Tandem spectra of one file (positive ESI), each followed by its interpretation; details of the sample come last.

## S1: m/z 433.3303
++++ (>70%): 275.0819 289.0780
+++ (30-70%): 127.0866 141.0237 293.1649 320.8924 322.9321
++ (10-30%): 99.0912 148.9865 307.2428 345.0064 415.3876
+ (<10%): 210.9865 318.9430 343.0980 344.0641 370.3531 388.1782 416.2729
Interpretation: Fragments with one fitting formula: 127.0866 C6H11N2O+, 99.0912 C5H11N2+. It comes off at 48.4 min.

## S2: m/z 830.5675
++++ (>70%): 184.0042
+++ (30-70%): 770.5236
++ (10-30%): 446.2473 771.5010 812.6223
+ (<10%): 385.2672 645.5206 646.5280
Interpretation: Ion formula probably C48H81NO8P+. It comes off at 48.8 min.

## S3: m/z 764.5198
++++ (>70%): 184.0731 [C5H15NO4P+]
++ (10-30%): 95.0856 [C7H11+] 337.2735 [C21H37O3+]
+ (<10%): 91.0543 [C7H7+] 93.0700 [C7H9+] 105.0700 [C8H9+] 109.1012 [C8H13+] 119.0854 [C9H11+] 121.1012 [C9H13+] 124.9998 [C2H6O4P+] 133.1011 [C10H13+]
Interpretation: Ion formula probably C43H75NO8P+. Class: Glycerophospholipids. This scan alone may not settle the call. It comes off at 49.4 min.

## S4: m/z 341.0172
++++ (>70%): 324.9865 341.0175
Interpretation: Candidate ion formulas, none certain: C14H14ClN2O2S2+ (93% of fragment height). It comes off at 49.4 min.

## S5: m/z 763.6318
++++ (>70%): 184.0139 578.5796
+++ (30-70%): 622.6139 [C40H80NO3+] 745.6171
++ (10-30%): 184.9611 746.7045
+ (<10%): 577.6556 579.4657 621.7806 665.6080 704.4062 705.5247 733.7146
Interpretation: A weak lead: PE-Cer 40:0;O3, C42H87N2O7P, [M+H]+. It comes off at 49.5 min.

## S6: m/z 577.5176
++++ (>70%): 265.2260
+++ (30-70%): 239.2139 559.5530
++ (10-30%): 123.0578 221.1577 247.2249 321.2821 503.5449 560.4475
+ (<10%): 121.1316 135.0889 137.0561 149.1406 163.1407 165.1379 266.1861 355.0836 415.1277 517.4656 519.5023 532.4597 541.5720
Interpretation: The ion is C37H69O4+. This scan alone may not settle the call. It comes off at 50.2 min.

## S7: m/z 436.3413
++++ (>70%): 100.1120
+++ (30-70%): 98.9841 149.0231 [C8H5O3+]
+ (<10%): 94.1313 95.0848 [C7H11+] 109.1004 [C8H13+] 115.8881 123.0812 [C8H11O+] 123.1168 [C9H15+] 142.9117 151.9675 167.0004 210.9483 291.1801 324.2332 412.0217 418.3785
Interpretation: Ion formula probably C26H46NO4+. This ion alone may not settle the call. It comes off at 50.3 min.

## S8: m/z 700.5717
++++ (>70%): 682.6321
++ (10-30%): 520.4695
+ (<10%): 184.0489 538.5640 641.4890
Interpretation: Ion formula probably C40H78NO8+. This ion alone may not settle the call. Much of the strong signal is not assigned to this ion. It comes off at 50.7 min.

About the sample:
Organism or sample type: Mus musculus
Acquired on: LTQ Orbitrap Velos Pro
Study design: Lipidomics of mouse lung after infection with wild-type or mutant H7N9 influenza virus, compared with mock inoculation. Lungs were collected at 1, 2, 4 and 7 days after infection with about 5 biological replicates per group.
Treatment: mock inoculation (PBS)
Material: lung
Time: 7 days
Method: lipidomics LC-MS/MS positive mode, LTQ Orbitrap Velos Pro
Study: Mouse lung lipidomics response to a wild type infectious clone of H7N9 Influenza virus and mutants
Tags: omics, lipidomics, H7N9
